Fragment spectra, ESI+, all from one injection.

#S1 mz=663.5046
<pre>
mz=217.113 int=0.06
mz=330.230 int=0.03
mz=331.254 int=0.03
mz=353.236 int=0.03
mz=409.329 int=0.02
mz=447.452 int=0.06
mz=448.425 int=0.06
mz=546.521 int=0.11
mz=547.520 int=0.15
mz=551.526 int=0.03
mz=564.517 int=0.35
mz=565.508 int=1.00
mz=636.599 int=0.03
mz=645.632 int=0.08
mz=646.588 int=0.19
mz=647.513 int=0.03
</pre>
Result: Likely inorganic or metal-containing ion. Estimated probability 0.65. RT 11.2 min.

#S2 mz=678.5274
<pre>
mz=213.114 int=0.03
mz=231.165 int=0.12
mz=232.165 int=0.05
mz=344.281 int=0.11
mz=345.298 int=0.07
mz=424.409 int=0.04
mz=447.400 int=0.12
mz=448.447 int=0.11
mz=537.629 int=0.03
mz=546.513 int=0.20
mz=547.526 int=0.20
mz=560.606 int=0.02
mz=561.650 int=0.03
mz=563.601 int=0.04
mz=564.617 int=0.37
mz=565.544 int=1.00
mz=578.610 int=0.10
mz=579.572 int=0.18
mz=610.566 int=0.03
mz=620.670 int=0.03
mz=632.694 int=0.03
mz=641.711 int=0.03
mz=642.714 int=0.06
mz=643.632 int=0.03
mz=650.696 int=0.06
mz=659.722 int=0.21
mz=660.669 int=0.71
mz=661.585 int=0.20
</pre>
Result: Likely inorganic or metal-containing ion. Estimated probability 0.65. RT 12.0 min.

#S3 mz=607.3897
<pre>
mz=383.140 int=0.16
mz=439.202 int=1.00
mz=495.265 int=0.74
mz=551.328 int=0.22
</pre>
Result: C38H56O4P+; most likely C38H55O4P as [M+H]+. No structure assigned. Estimated probability 0.88. RT 12.1 min.
Ranked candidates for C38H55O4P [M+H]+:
  CC(C)(C)c1ccc(OP(=O)(Oc2ccc(C(C)(C)C)cc2C(C)(C)C)Oc2ccc(C(C)(C)C)cc2C(C)(C)C)cc1 (in silico) (0.16)
  (2-tert-butylphenyl) bis(2,4-ditert-butylphenyl) phosphate, CC(C)(C)c1ccc(OP(=O)(Oc2ccccc2C(C)(C)C)Oc2ccc(C(C)(C)C)cc2C(C)(C)C)c(C(C)(C)C)c1 (0.04)
  none of these (0.80)
Annotated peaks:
  383.140 = C22H24O4P+
  439.202 = C26H32O4P+ (C12H24 lost)
  495.265 = C30H40O4P+ (C8H16 lost)
  551.328 = C34H48O4P+ (C4H8 lost)

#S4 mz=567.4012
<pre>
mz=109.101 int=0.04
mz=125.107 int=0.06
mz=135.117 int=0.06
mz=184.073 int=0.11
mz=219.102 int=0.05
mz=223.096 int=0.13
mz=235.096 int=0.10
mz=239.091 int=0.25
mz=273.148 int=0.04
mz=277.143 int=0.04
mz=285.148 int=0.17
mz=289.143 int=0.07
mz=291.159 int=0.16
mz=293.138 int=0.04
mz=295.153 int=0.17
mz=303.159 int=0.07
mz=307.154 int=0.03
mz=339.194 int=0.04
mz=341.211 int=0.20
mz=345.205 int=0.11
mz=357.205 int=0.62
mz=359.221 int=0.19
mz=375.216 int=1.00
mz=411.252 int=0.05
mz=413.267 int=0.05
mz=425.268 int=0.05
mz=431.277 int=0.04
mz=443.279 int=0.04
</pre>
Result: C36H55O5+; most likely C36H54O5 as [M+H]+. No structure assigned. Estimated probability 0.90. RT 12.4 min.
Ranked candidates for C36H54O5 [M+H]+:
  CCC(C)C(=O)C12C(=O)C3(CC=C(C)CCC=C(C)C)CC(CC(C(C)(C)O)C(CC=C(C)C)(C3=O)C1=O)C2(C)C (0.06)
  CCC(C)C(=O)C1C(=O)C2(CC=C(C)C)OC(=O)C(CC=C(C)CCC=C(C)C)(CC(CC=C(C)C)C1(C)C)C2=O (0.04)
  none of these (0.90)
Annotated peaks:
  109.101 = C8H13+
  135.117 = C10H15+
  184.073 = C9H12O4+•
  219.102 = C13H15O3+
  223.096 = C12H15O4+
  235.096 = C13H15O4+
  239.091 = C12H15O5+
  273.148 = C17H21O3+
  285.148 = C18H21O3+
  289.143 = C17H21O4+
  291.159 = C17H23O4+
  293.138 = C16H21O5+
  295.153 = C16H23O5+
  303.159 = C18H23O4+
  339.194 = C22H27O3+
  341.211 = C22H29O3+
  345.205 = C21H29O4+
  357.205 = C22H29O4+
  359.221 = C22H31O4+
  375.216 = C22H31O5+ (C14H24 lost)
  411.252 = C26H35O4+ (C10H20O lost)
  413.267 = C26H37O4+ (C10H18O lost)
  425.268 = C27H37O4+ (C9H18O lost)
  443.279 = C27H39O5+ (C9H16 lost)

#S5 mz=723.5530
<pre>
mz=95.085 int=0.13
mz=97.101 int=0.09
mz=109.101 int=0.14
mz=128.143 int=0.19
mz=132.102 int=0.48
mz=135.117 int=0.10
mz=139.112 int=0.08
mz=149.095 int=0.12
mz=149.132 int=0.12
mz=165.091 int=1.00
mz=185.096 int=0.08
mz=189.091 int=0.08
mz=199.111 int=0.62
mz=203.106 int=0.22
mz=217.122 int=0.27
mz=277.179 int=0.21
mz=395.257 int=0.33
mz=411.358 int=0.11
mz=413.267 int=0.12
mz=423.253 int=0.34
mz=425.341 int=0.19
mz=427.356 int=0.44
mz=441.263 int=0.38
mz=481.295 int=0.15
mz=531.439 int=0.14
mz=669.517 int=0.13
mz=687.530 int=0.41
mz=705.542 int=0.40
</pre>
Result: C46H75O6+; most likely C46H74O6 as [M+H]+. No structure assigned. Estimated probability 0.72. RT 12.9 min.
Annotated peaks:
  95.085 = C7H11+
  97.101 = C7H13+
  109.101 = C8H13+
  135.117 = C10H15+
  139.112 = C9H15O+
  149.095 = C10H13O+
  149.132 = C11H17+
  165.091 = C10H13O2+
  185.096 = C13H13O+
  189.091 = C12H13O2+
  199.111 = C14H15O+
  203.106 = C13H15O2+
  217.122 = C14H17O2+
  277.179 = C17H25O3+
  395.257 = C26H35O3+
  413.267 = C26H37O4+
  423.253 = C27H35O4+
  425.341 = C29H45O2+
  427.356 = C29H47O2+
  441.263 = C27H37O5+
  481.295 = C30H41O5+
  531.439 = C34H59O4+ (C12H16O2 lost)
  687.530 = C46H71O4+ (2 H2O lost)
  705.542 = C46H73O5+ (H2O lost)

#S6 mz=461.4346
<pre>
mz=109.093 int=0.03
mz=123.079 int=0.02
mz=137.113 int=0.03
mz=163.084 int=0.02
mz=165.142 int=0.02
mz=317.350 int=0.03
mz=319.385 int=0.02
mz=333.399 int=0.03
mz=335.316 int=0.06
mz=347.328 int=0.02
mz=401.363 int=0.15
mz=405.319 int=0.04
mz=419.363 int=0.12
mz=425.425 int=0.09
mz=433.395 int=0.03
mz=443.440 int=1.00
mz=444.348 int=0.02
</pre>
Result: Tentative composition C31H57O2+. This scan alone may not settle the call. Some main peaks are unassigned, so the spectrum may be mixed. RT 13.2 min.

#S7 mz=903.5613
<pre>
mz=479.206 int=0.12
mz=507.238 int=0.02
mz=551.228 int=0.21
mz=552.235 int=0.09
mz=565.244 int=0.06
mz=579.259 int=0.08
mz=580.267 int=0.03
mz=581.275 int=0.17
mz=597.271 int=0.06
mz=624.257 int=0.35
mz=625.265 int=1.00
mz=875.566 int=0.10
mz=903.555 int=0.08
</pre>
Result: Tentative composition C55H75N4O7+. Estimated probability 0.53. RT 13.6 min.
Annotated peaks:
  551.228 = C32H31N4O5+
  552.235 = C34H34NO6+
  565.244 = C33H33N4O5+
  579.259 = C34H35N4O5+
  581.275 = C34H37N4O5+
  597.271 = C34H37N4O6+
  624.257 = C35H36N4O7+•
  625.265 = C35H37N4O7+
  875.566 = C54H75N4O6+ (CO lost)
  903.555 = precursor

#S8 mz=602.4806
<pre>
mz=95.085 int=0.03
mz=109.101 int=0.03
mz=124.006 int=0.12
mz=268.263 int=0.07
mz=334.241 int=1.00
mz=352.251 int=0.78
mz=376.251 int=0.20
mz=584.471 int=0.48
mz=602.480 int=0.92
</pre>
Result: Tentative composition C34H68NO5S+. Another ion of the same compound would help confirm this. Estimated probability 0.87. RT 13.6 min.
Annotated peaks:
  124.006 = C2H6NO3S+
  268.263 = C17H34NO+
  334.241 = C17H36NO3S+
  352.251 = C17H38NO4S+
  376.251 = C19H38NO4S+
  584.471 = C34H66NO4S+ (H2O lost)
  602.480 = precursor

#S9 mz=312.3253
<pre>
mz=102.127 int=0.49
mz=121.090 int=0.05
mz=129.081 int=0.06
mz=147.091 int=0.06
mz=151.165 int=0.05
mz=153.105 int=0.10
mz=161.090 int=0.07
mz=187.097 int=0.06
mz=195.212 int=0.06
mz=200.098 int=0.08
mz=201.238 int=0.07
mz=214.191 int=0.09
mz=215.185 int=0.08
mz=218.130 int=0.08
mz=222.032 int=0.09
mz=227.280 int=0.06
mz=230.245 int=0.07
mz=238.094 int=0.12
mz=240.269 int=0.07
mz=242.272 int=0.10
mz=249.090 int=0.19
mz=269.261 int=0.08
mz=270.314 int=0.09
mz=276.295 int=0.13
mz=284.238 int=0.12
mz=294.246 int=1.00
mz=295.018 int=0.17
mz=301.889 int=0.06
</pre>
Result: Tentative composition C20H42NO+. Some main peaks are unassigned, so the spectrum may be mixed. RT 14.4 min.

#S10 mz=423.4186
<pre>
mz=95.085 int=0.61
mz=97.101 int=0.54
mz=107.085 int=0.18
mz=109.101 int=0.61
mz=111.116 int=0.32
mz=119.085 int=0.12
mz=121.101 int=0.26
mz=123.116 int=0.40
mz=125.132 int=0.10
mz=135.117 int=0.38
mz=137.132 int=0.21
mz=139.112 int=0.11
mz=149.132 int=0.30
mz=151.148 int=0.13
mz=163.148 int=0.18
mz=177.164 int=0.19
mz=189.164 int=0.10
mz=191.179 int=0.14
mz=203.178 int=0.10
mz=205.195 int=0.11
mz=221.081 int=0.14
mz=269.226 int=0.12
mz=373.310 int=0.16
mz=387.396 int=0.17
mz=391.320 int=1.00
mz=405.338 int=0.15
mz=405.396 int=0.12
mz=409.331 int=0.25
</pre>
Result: Small ions: 163.148 C12H19+, 151.148 C11H19+, 149.132 C11H17+, 139.112 C9H15O+, 137.132 C10H17+, 135.117 C10H15+, 125.132 C9H17+, 123.116 C9H15+, 121.101 C9H13+, 119.085 C9H11+, 111.116 C8H15+, 109.101 C8H13+, 107.085 C8H11+, 97.101 C7H13+, 95.085 C7H11+. RT 14.4 min.

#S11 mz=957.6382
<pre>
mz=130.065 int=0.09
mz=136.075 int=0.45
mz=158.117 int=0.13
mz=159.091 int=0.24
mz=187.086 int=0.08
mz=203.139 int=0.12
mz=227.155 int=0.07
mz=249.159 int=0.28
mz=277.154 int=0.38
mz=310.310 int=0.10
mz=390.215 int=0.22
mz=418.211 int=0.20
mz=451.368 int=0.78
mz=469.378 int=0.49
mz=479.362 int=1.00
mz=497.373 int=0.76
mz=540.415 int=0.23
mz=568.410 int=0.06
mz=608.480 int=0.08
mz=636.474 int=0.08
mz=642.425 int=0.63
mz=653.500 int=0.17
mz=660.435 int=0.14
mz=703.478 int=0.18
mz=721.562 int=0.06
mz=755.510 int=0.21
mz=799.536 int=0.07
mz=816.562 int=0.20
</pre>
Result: Small ions: 159.091 C10H11N2+, 158.117 C8H16NO2+, 136.075 C8H10NO+, 130.065 C9H8N+. Possible markers: 159.091 (tryptophan immonium), 136.075 (tyrosine immonium). RT 14.5 min.

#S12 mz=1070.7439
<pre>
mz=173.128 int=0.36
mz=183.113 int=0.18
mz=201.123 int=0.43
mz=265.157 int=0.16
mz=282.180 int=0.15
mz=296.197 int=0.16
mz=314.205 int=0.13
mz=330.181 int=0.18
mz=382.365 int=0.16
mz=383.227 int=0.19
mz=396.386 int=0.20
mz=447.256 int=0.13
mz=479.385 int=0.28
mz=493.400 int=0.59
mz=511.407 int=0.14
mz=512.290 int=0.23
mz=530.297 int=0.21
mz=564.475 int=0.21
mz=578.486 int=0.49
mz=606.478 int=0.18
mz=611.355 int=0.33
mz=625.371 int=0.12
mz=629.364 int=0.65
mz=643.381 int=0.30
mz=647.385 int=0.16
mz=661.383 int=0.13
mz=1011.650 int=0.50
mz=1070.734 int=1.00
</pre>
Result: Small ions: 173.128 C8H17N2O2+. RT 14.9 min.

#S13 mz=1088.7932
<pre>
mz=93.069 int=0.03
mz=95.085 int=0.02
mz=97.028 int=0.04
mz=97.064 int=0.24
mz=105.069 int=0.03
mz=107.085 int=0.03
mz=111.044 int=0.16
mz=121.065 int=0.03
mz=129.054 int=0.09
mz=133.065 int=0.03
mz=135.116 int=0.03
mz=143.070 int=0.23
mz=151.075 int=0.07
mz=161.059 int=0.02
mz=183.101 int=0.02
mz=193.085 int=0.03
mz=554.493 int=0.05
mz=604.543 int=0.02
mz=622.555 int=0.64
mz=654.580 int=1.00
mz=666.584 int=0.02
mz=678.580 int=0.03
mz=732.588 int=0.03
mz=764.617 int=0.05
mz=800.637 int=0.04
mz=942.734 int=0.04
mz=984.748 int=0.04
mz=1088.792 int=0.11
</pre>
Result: Small ions: 143.070 C7H11O3+, 129.054 C6H9O3+, 111.044 C6H7O2+. RT 14.9 min.

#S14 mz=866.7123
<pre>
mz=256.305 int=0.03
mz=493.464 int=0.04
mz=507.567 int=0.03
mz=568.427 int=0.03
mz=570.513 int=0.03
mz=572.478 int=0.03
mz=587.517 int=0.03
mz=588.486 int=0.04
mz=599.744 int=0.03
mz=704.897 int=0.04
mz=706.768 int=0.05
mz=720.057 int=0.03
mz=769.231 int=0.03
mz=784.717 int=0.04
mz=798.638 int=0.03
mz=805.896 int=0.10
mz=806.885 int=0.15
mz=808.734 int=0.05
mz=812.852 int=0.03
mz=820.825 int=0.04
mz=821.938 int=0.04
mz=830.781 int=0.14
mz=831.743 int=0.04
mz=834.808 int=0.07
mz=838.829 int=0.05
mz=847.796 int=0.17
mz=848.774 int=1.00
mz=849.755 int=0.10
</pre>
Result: Tentative composition C55H94NO6+. What was isolated is the M+2 isotope of that ion. RT 14.9 min.

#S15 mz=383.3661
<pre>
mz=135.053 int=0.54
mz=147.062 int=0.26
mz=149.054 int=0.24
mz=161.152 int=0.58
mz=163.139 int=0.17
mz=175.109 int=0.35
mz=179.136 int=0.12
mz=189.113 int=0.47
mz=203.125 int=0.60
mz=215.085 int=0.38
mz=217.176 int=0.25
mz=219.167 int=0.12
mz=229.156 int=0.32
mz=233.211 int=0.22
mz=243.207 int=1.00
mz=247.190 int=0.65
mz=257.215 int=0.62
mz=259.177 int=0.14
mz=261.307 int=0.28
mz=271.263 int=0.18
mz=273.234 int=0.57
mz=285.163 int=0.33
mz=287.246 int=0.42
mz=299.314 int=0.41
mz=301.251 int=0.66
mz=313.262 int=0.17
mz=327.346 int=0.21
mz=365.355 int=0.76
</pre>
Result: Composition C28H47+; not identified further. This scan alone may not settle the call. Some main peaks are unassigned, so the spectrum may be mixed. RT 15.1 min.

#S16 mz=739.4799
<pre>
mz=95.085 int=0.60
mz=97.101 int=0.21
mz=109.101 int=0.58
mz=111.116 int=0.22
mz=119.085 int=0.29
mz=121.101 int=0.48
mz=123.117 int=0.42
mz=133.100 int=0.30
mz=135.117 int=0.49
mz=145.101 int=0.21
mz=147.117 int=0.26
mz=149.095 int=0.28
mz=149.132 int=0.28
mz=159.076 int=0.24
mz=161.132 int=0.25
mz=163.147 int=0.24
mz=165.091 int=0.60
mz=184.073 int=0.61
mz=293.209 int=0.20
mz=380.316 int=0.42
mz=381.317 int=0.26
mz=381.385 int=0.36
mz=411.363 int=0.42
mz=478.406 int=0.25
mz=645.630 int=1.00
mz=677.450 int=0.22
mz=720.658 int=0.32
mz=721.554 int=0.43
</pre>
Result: Small ions: 161.132 C12H17+, 159.076 C6H11N2O3+, 149.132 C11H17+, 147.117 C11H15+, 145.101 C11H13+, 135.117 C10H15+, 133.100 C10H13+, 123.117 C9H15+, 121.101 C9H13+, 119.085 C9H11+, 109.101 C8H13+, 97.101 C7H13+, 95.085 C7H11+. RT 15.5 min.

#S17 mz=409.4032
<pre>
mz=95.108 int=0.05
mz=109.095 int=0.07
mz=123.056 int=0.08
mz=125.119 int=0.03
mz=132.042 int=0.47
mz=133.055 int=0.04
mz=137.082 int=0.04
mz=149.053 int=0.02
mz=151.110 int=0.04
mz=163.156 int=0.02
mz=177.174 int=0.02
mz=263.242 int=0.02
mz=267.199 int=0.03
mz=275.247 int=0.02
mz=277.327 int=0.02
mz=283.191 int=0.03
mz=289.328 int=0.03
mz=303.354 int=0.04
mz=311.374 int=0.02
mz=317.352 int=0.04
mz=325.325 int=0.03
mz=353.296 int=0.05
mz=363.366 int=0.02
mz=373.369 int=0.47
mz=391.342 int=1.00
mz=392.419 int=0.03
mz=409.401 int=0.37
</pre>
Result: Tentative composition C27H53O2+. This scan alone may not settle the call. Some main peaks are unassigned, so the spectrum may be mixed. RT 16.0 min.

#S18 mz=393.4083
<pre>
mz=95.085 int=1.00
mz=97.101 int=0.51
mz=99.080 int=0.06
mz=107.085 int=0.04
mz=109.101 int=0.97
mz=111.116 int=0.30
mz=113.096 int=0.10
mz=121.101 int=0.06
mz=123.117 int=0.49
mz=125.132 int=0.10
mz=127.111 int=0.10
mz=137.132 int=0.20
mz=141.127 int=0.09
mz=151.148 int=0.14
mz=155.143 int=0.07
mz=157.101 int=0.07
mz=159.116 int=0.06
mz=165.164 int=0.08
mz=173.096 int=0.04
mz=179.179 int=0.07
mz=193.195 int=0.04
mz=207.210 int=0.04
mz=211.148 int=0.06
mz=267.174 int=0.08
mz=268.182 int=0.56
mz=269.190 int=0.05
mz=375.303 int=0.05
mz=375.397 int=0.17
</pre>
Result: C27H53O+; most likely C27H52O as [M+H]+. No structure assigned. Estimated probability 0.82. RT 16.4 min.
Ranked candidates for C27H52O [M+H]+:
  heptacos-18-en-2-one, CCCCCCCCC=CCCCCCCCCCCCCCCCC(C)=O (0.09)
  CCCCCCCCC=CCCCCCCCCCCCC(=O)CCCCC (in silico) (0.04)
  heptacos-18-en-10-one, CCCCCCCCC=CCCCCCCCC(=O)CCCCCCCCC (0.03)
  CCCCCCCCC=CCCCCCCCCCCCCCC(=O)CCC (in silico) (0.03)
  none of these (0.81)
Annotated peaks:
  95.085 = C7H11+
  97.101 = C7H13+
  99.080 = C6H11O+
  107.085 = C8H11+
  109.101 = C8H13+
  111.116 = C8H15+
  113.096 = C7H13O+
  121.101 = C9H13+
  123.117 = C9H15+
  125.132 = C9H17+
  127.111 = C8H15O+
  137.132 = C10H17+
  141.127 = C9H17O+
  151.148 = C11H19+
  155.143 = C10H19O+
  165.164 = C12H21+
  179.179 = C13H23+
  193.195 = C14H25+
  207.210 = C15H27+ (C12H26O lost)
  375.397 = C27H51+ (H2O lost)

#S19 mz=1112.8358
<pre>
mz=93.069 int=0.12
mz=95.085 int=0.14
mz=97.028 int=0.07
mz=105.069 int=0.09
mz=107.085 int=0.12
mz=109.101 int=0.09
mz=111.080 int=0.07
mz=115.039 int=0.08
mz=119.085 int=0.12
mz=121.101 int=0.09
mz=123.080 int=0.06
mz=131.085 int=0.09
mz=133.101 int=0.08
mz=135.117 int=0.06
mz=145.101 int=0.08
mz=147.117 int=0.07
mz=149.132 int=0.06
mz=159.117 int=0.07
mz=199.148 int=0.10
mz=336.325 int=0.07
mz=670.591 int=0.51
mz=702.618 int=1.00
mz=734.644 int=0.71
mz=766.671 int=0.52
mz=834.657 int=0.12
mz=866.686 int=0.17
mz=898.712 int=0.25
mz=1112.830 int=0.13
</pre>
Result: Small ions: 159.117 C12H15+, 149.132 C11H17+, 147.117 C11H15+, 145.101 C11H13+, 135.117 C10H15+, 133.101 C10H13+, 131.085 C10H11+, 123.080 C8H11O+, 121.101 C9H13+, 119.085 C9H11+, 115.039 C5H7O3+, 111.080 C7H11O+, 109.101 C8H13+, 107.085 C8H11+, 105.069 C8H9+, 95.085 C7H11+, 93.069 C7H9+. RT 16.5 min.

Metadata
Source given for the study: soil microbial community
Instrument: LTQ Orbitrap Velos Pro
Study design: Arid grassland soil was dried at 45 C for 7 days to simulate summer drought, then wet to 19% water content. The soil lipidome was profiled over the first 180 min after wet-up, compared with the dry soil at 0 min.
Preparation in this study: Soil extracted with MPLEx (chloroform/methanol/water); lipid layer analysed by reversed-phase LC-MS/MS (CSH C18, 34 min gradient) on an LTQ Orbitrap Velos Pro, positive mode, HCD and CID.
Time: 20 min after wet-up
Treatment: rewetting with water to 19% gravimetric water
Material: arid grassland soil
Method: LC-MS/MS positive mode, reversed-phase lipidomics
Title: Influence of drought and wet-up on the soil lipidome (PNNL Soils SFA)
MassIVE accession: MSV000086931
